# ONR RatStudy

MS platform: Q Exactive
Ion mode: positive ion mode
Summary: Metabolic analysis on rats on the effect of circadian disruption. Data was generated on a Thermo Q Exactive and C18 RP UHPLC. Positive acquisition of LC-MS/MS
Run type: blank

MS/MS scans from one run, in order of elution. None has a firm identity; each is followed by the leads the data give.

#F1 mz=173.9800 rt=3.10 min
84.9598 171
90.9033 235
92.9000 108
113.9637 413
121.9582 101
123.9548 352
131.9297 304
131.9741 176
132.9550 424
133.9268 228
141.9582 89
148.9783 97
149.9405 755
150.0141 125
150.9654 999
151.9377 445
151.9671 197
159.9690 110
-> Likely inorganic or metal-containing ion.

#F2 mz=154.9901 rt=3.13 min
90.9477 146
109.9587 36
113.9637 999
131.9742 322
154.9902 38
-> Likely inorganic or metal-containing ion.

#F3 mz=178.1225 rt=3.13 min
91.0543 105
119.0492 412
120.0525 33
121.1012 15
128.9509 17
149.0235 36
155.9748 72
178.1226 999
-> Ion formula C11H16NO+; adduct and structure open. This scan alone may not settle the call.
Fragment ions: 178.1226 C11H16NO+ precursor | 119.0492 C8H7O+ (C3H9N lost) | 91.0543 C7H7+ (C4H9NO lost)
